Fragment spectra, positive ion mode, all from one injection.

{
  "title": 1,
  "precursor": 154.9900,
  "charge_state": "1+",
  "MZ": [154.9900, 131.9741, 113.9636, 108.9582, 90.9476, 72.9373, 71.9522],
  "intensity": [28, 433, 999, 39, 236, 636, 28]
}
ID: Likely inorganic or metal-containing ion. Estimated probability 0.80. RT = 316 s

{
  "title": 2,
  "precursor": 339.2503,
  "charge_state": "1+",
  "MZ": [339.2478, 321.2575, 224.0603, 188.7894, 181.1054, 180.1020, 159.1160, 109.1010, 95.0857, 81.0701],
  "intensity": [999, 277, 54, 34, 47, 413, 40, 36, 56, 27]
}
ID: Fragments with one fitting formula: 109.1010 C8H13+, 95.0857 C7H11+, 81.0701 C6H9+. RT = 310 s

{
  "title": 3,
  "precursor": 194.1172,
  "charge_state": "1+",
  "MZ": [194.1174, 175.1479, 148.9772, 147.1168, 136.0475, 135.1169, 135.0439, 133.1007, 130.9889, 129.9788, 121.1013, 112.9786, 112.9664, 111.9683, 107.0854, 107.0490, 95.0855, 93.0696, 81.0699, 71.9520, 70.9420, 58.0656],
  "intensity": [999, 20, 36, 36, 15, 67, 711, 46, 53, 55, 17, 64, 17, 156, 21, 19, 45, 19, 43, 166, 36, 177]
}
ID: C11H16NO2+; most likely C11H16NO2 as [M]+. No structure assigned. Estimated probability 0.79. RT = 306 s.
Ranked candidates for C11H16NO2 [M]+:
(4-carboxyphenyl)methyl-trimethylazanium, C[N+](C)(C)Cc1ccc(C(=O)O)cc1, p=48%
(3-carboxyphenyl)methyl-trimethylazanium, C[N+](C)(C)Cc1cccc(C(=O)O)c1, p=3%
something else, p=49%
Peak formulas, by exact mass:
m/z 58.0656 C3H8N+
m/z 81.0699 C6H9+
m/z 95.0855 C7H11+
m/z 133.1007 C10H13+
m/z 135.0439 C8H7O2+
m/z 135.1169 C10H15+
m/z 194.1174 C11H16NO2+ (precursor)

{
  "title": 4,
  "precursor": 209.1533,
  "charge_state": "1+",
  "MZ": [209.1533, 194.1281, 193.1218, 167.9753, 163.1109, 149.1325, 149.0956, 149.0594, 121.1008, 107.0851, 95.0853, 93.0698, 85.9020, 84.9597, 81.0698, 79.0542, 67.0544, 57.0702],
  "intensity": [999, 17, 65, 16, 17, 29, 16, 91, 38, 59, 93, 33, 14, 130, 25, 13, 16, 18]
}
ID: Composition C13H21O2+; not identified further. Estimated probability 0.99. RT = 307 s.
Peak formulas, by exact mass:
m/z 57.0702 C4H9+
m/z 67.0544 C5H7+
m/z 79.0542 C6H7+
m/z 81.0698 C6H9+
m/z 93.0698 C7H9+
m/z 95.0853 C7H11+
m/z 107.0851 C8H11+
m/z 121.1008 C9H13+
m/z 149.0956 C10H13O+
m/z 149.1325 C11H17+
m/z 163.1109 C11H15O+
m/z 193.1218 C12H17O2+
m/z 209.1533 C13H21O2+ (precursor)

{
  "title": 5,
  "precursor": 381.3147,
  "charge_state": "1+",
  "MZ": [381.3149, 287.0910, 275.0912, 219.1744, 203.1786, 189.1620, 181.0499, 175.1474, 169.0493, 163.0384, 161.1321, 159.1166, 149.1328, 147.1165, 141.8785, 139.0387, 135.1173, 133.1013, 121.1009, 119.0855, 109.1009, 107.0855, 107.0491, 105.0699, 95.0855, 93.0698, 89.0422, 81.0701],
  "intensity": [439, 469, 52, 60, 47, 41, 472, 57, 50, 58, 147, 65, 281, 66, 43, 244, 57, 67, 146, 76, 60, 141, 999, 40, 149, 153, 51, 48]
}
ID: Tentative composition C27H41O+. Estimated probability 0.84. RT = 313 s.
Ranked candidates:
Secalciferol, C=C1CCC(O)CC1=CC=C1CCCC2(C)C1CCC2C(C)CCC(O)C(C)(C)O as [M+H-2H2O]+, p=30%
CC(=O)C1CCC2C3CC=C4CC(C5CC5)(C5CC5)CCC4(C)C3CCC12C as [M+H]+, p=7%
C=C(C)C=CC=C(C)C1=CCC2C3CCC4CC(O)CCC4(C)C3CCC12C as [M+H]+, p=4%
something else, p=59%
Peak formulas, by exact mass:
m/z 81.0701 C6H9+
m/z 93.0698 C7H9+
m/z 95.0855 C7H11+
m/z 105.0699 C8H9+
m/z 107.0491 C7H7O+
m/z 107.0855 C8H11+
m/z 109.1009 C8H13+
m/z 119.0855 C9H11+
m/z 121.1009 C9H13+
m/z 133.1013 C10H13+
m/z 135.1173 C10H15+
m/z 147.1165 C11H15+
m/z 149.1328 C11H17+
m/z 159.1166 C12H15+
m/z 161.1321 C12H17+
m/z 175.1474 C13H19+
m/z 203.1786 C15H23+
m/z 219.1744 C15H23O+
m/z 381.3149 C27H41O+ (precursor)

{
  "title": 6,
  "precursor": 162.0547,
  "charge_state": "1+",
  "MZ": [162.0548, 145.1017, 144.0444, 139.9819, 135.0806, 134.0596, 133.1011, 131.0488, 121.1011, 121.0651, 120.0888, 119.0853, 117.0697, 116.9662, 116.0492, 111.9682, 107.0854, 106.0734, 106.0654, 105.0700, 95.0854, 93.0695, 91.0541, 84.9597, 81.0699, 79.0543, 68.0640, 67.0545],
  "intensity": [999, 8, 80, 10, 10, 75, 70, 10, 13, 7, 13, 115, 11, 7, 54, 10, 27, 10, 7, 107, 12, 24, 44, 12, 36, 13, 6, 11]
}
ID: C9H8NO2+; most likely C9H7NO2 as [M+H]+. No structure assigned. RT = 314 s

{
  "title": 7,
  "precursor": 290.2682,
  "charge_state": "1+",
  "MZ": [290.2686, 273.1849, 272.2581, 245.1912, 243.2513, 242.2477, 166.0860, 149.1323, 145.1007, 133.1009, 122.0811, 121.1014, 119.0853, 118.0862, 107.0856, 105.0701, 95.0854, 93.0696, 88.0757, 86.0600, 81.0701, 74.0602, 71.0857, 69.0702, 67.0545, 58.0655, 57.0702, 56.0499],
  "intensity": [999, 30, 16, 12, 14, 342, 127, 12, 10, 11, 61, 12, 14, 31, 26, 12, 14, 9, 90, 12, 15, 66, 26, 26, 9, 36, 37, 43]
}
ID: C16H36NO3+; most likely C16H35NO3 as [M+H]+. No structure assigned. Class: Organonitrogen compounds. Estimated probability 0.86. RT = 307 s.
Ranked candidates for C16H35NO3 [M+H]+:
N,N-bis(2-hydroxyethyl)dodecan-1-amine oxide, CCCCCCCCCCCC[N+]([O-])(CCO)CCO, p=49%
something else, p=51%
Peak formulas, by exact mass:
m/z 56.0499 C3H6N+
m/z 57.0702 C4H9+
m/z 58.0655 C3H8N+
m/z 69.0702 C5H9+
m/z 71.0857 C5H11+
m/z 74.0602 C3H8NO+
m/z 81.0701 C6H9+
m/z 88.0757 C4H10NO+
m/z 95.0854 C7H11+
m/z 107.0856 C8H11+
m/z 118.0862 C5H12NO2+
m/z 119.0853 C9H11+
m/z 122.0811 C4H12NO3+
m/z 242.2477 C15H32NO+
m/z 272.2581 C16H34NO2+
m/z 290.2686 C16H36NO3+ (precursor)

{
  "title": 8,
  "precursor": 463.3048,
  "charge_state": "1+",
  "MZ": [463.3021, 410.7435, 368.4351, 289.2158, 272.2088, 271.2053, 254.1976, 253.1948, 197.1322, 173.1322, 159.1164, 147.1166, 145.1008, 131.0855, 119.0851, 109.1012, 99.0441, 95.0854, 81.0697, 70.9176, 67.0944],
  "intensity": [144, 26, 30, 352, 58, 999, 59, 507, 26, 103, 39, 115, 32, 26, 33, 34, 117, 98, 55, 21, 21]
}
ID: C27H43O6+; most likely C27H42O6 as [M+H]+. No structure assigned. Estimated probability 0.84. RT = 313 s.
Peak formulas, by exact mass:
m/z 81.0697 C6H9+
m/z 95.0854 C7H11+
m/z 99.0441 C5H7O2+
m/z 147.1166 C11H15+
m/z 173.1322 C13H17+
m/z 253.1948 C19H25+
m/z 271.2053 C19H27O+
m/z 289.2158 C19H29O2+
m/z 463.3021 C27H43O6+ (precursor)

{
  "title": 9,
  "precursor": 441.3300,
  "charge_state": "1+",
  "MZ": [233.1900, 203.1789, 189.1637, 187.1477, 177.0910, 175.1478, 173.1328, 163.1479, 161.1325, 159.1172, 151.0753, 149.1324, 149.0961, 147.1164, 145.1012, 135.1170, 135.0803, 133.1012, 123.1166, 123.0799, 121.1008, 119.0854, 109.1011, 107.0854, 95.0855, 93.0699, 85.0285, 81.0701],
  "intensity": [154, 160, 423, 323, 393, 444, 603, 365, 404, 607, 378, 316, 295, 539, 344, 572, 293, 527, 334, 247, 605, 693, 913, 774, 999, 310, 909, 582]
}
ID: Fragments with one fitting formula: 173.1328 C13H17+, 163.1479 C12H19+, 161.1325 C12H17+, 159.1172 C12H15+, 149.1324 C11H17+, 149.0961 C10H13O+, 147.1164 C11H15+, 145.1012 C11H13+, 135.1170 C10H15+, 135.0803 C9H11O+, 133.1012 C10H13+, 123.1166 C9H15+, 121.1008 C9H13+, 119.0854 C9H11+, 109.1011 C8H13+, 107.0854 C8H11+, 95.0855 C7H11+, 93.0699 C7H9+, 85.0285 C4H5O2+, 81.0701 C6H9+. Formula candidates: C24H45N2O5+, score 0.22. RT = 323 s

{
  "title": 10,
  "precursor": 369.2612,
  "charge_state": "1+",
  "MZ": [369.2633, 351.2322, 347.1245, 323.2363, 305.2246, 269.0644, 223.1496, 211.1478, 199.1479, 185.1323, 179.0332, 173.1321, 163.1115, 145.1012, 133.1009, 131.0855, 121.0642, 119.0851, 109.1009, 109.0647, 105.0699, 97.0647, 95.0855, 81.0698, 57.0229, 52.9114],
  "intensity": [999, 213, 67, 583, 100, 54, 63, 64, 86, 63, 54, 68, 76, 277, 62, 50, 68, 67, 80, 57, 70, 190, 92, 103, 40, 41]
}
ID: Fragments with one fitting formula: 173.1321 C13H17+, 163.1115 C11H15O+, 145.1012 C11H13+, 133.1009 C10H13+, 131.0855 C10H11+, 119.0851 C9H11+, 109.1009 C8H13+, 109.0647 C7H9O+, 105.0699 C8H9+, 97.0647 C6H9O+, 95.0855 C7H11+, 81.0698 C6H9+. RT = 305 s

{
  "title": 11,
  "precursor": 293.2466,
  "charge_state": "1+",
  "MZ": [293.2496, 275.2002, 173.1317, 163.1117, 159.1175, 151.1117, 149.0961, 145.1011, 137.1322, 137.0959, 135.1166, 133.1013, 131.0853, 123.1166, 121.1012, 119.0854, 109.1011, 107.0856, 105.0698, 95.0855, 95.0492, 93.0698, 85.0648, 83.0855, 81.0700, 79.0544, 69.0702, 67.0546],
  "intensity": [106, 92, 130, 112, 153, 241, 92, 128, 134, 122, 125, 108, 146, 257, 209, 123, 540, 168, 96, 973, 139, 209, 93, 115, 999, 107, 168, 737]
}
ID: Tentatively the lipid FA 18:3 methyl ester (C19H32O2, [M+H]+). Estimated probability 0.84. RT = 325 s.
Peak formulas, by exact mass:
m/z 67.0546 C5H7+
m/z 69.0702 C5H9+
m/z 79.0544 C6H7+
m/z 81.0700 C6H9+
m/z 83.0855 C6H11+
m/z 85.0648 C5H9O+
m/z 93.0698 C7H9+
m/z 95.0492 C6H7O+
m/z 95.0855 C7H11+
m/z 105.0698 C8H9+
m/z 107.0856 C8H11+
m/z 109.1011 C8H13+
m/z 119.0854 C9H11+
m/z 121.1012 C9H13+
m/z 123.1166 C9H15+
m/z 131.0853 C10H11+
m/z 133.1013 C10H13+
m/z 135.1166 C10H15+
m/z 137.0959 C9H13O+
m/z 137.1322 C10H17+
m/z 145.1011 C11H13+
m/z 149.0961 C10H13O+
m/z 151.1117 C10H15O+
m/z 159.1175 C12H15+
m/z 163.1117 C11H15O+
m/z 293.2496 C19H33O2+ (precursor)

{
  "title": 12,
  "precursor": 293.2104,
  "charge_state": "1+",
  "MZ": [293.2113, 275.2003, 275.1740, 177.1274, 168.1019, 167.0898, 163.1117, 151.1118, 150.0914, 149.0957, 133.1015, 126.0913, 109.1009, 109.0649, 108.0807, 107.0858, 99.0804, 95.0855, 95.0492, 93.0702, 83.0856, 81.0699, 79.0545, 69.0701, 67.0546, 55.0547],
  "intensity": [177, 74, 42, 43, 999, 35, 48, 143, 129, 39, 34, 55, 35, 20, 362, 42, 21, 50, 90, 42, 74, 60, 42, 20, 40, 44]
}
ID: Composition C18H29O3+; not identified further. Much of the strong signal is not assigned to this ion. RT = 310 s

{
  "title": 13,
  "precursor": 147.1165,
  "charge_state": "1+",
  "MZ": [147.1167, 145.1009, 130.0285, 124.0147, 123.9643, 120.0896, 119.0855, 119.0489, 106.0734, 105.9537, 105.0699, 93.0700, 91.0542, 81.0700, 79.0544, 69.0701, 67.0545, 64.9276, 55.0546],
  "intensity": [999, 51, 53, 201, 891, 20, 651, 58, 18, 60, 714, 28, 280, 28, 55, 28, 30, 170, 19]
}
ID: Tentative composition C11H15+. Estimated probability 0.89. RT = 322 s.
Peak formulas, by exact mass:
m/z 79.0544 C6H7+
m/z 91.0542 C7H7+
m/z 105.0699 C8H9+
m/z 119.0855 C9H11+
m/z 147.1167 C11H15+ (precursor)

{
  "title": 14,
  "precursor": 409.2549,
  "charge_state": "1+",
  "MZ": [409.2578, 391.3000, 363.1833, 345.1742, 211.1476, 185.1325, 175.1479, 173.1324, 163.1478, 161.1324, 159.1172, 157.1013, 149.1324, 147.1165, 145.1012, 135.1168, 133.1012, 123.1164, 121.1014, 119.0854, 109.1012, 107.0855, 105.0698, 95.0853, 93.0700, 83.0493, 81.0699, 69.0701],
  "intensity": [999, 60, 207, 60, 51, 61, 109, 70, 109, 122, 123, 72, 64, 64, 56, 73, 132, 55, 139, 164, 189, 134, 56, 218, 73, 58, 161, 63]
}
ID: Tentative composition C21H38NaO6+. This scan alone may not settle the call. Estimated probability 0.83. RT = 316 s.
Peak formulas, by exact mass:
m/z 69.0701 C5H9+
m/z 81.0699 C6H9+
m/z 83.0493 C5H7O+
m/z 93.0700 C7H9+
m/z 95.0853 C7H11+
m/z 105.0698 C8H9+
m/z 107.0855 C8H11+
m/z 109.1012 C8H13+
m/z 119.0854 C9H11+
m/z 121.1014 C9H13+
m/z 123.1164 C9H15+
m/z 133.1012 C10H13+
m/z 135.1168 C10H15+
m/z 145.1012 C11H13+
m/z 147.1165 C11H15+
m/z 149.1324 C11H17+
m/z 157.1013 C12H13+
m/z 159.1172 C12H15+
m/z 161.1324 C12H17+
m/z 163.1478 C12H19+
m/z 173.1324 C13H17+
m/z 175.1479 C13H19+
m/z 185.1325 C14H17+
m/z 211.1476 C16H19+
m/z 409.2578 C21H38NaO6+ (precursor)

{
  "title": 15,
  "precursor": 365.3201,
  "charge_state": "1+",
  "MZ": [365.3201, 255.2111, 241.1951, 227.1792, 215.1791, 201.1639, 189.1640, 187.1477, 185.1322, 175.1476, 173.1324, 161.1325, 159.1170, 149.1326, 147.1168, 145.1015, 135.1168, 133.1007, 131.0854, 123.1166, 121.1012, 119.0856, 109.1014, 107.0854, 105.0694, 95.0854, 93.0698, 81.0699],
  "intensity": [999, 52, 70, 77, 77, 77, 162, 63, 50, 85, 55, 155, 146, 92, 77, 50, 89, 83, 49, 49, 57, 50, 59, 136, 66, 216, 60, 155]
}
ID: Tentative composition C27H41+. Estimated probability 0.88. RT = 319 s.
Peak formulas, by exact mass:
m/z 81.0699 C6H9+
m/z 93.0698 C7H9+
m/z 95.0854 C7H11+
m/z 105.0694 C8H9+
m/z 107.0854 C8H11+
m/z 109.1014 C8H13+
m/z 119.0856 C9H11+
m/z 121.1012 C9H13+
m/z 123.1166 C9H15+
m/z 131.0854 C10H11+
m/z 133.1007 C10H13+
m/z 135.1168 C10H15+
m/z 145.1015 C11H13+
m/z 147.1168 C11H15+
m/z 149.1326 C11H17+
m/z 159.1170 C12H15+
m/z 161.1325 C12H17+
m/z 173.1324 C13H17+
m/z 175.1476 C13H19+
m/z 185.1322 C14H17+
m/z 187.1477 C14H19+
m/z 189.1640 C14H21+
m/z 201.1639 C15H21+
m/z 215.1791 C16H23+
m/z 227.1792 C17H23+
m/z 241.1951 C18H25+
m/z 255.2111 C19H27+
m/z 365.3201 C27H41+ (precursor)

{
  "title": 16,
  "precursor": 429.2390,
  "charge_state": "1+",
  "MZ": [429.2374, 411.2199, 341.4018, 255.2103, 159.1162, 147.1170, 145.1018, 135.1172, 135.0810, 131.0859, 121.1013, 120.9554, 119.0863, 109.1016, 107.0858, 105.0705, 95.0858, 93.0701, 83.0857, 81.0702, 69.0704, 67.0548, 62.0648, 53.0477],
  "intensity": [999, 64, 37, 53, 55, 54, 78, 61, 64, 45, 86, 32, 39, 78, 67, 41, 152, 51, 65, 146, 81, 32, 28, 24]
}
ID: Tentative composition C24H38KO4+. Another ion of the same compound would help confirm this. Estimated probability 0.73. RT = 326 s.
Peak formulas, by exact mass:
m/z 67.0548 C5H7+
m/z 69.0704 C5H9+
m/z 81.0702 C6H9+
m/z 83.0857 C6H11+
m/z 93.0701 C7H9+
m/z 95.0858 C7H11+
m/z 105.0705 C8H9+
m/z 107.0858 C8H11+
m/z 109.1016 C8H13+
m/z 119.0863 C9H11+
m/z 121.1013 C9H13+
m/z 131.0859 C10H11+
m/z 135.0810 C9H11O+
m/z 135.1172 C10H15+
m/z 145.1018 C11H13+
m/z 147.1170 C11H15+
m/z 159.1162 C12H15+
m/z 255.2103 C19H27+
m/z 429.2374 C24H38KO4+ (precursor)

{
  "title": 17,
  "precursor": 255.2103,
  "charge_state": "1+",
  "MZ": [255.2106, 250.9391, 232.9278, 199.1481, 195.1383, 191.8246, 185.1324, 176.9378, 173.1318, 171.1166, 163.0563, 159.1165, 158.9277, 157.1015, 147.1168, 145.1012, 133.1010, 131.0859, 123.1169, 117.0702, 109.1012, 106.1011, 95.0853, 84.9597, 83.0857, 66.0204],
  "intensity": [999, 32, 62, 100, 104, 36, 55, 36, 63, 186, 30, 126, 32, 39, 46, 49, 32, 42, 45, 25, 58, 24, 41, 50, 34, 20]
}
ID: Composition C19H27+; not identified further. This scan alone may not settle the call. Estimated probability 0.97. RT = 305 s.
Peak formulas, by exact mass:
m/z 83.0857 C6H11+
m/z 95.0853 C7H11+
m/z 109.1012 C8H13+
m/z 117.0702 C9H9+
m/z 123.1169 C9H15+
m/z 131.0859 C10H11+
m/z 133.1010 C10H13+
m/z 145.1012 C11H13+
m/z 147.1168 C11H15+
m/z 157.1015 C12H13+
m/z 159.1165 C12H15+
m/z 171.1166 C13H15+
m/z 173.1318 C13H17+
m/z 185.1324 C14H17+
m/z 199.1481 C15H19+
m/z 255.2106 C19H27+ (precursor)

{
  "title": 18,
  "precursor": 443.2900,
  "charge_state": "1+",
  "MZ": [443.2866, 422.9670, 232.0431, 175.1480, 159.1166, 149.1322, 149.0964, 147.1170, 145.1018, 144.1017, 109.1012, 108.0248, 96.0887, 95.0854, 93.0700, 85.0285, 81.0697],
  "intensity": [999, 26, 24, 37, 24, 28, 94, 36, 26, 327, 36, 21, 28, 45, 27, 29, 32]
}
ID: Formula candidates: C26H39N2O4+, score 0.66. If right, neutral C26H38N2O4, [M+H]+. Assuming C26H39N2O4+: peaks explained: 175.1480 C13H19+, 159.1166 C12H15+, 149.1322 C11H17+, 149.0964 C10H13O+, 147.1170 C11H15+, 145.1018 C11H13+, 144.1017 C7H14NO2+, 109.1012 C8H13+, 95.0854 C7H11+, 93.0700 C7H9+, 85.0285 C4H5O2+, 81.0697 C6H9+. RT = 317 s

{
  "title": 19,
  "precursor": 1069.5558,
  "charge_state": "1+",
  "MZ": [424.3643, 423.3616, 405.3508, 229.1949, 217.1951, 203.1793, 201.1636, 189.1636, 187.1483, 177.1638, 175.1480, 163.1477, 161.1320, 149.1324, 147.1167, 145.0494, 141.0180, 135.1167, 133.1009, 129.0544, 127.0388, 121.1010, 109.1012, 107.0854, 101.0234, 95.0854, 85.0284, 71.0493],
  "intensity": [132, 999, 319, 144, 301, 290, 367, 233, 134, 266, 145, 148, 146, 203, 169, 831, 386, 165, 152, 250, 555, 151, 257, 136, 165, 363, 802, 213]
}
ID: [M+H]+ of C54H84O21; probably Soyasaponin bg, CC1=C(O)C(=O)CC(OC2CC(C)(C)CC3C4=CCC5C6(C)CCC(OC7OC(C(=O)O)C(O)C(O)C7OC7OC(CO)C(O)C(O)C7OC7OC(C)C(O)C(O)C7O)C(C)(CO)C6CCC5(C)C4(C)CCC23C)O1 or a near isomer. Estimated probability 0.89. RT = 320 s.
Ranked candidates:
Soyasaponin bg, CC1=C(O)C(=O)CC(OC2CC(C)(C)CC3C4=CCC5C6(C)CCC(OC7OC(C(=O)O)C(O)C(O)C7OC7OC(CO)C(O)C(O)C7OC7OC(C)C(O)C(O)C7O)C(C)(CO)C6CCC5(C)C4(C)CCC23C)O1 as [M+H]+, p=21%
Primulic acid, CC1OC(OC2C(OC3CCC4(C)C(CCC5(C)C4CC=C4C6CC(C)(C)CCC6(CO)C(O)CC45C)C3(C)C)OC(C(=O)O)C(OC3OC(COC4OC(CO)C(O)C(O)C4O)C(O)C(O)C3O)C2O)C(O)C(O)C1O as [M+H-2H2O]+, p=3%
something else, p=76%
Peak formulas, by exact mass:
m/z 71.0493 C4H7O+
m/z 85.0284 C4H5O2+
m/z 95.0854 C7H11+
m/z 101.0234 C4H5O3+
m/z 107.0854 C8H11+
m/z 109.1012 C8H13+
m/z 121.1010 C9H13+
m/z 127.0388 C6H7O3+
m/z 129.0544 C6H9O3+
m/z 133.1009 C10H13+
m/z 135.1167 C10H15+
m/z 141.0180 C6H5O4+
m/z 145.0494 C6H9O4+
m/z 147.1167 C11H15+
m/z 149.1324 C11H17+
m/z 161.1320 C12H17+
m/z 163.1477 C12H19+
m/z 175.1480 C13H19+
m/z 177.1638 C13H21+
m/z 187.1483 C14H19+
m/z 189.1636 C14H21+
m/z 201.1636 C15H21+
m/z 203.1793 C15H23+
m/z 217.1951 C16H25+
m/z 229.1949 C17H25+
m/z 405.3508 C30H45+
m/z 423.3616 C30H47O+

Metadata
Organism: Mus musculus
Instrument: Q Exactive
Sample: strain: C57BL/6N; material: stool; treatment: MV; sleep: sleep deprivation; extract: methanol-water (1:1); method: C18 reverse phase, positive mode, Q Exactive; latitude and longitude as deposited: 42.06 N, 87.67 W; time: surgery
Data set: ONR Primary - Stool
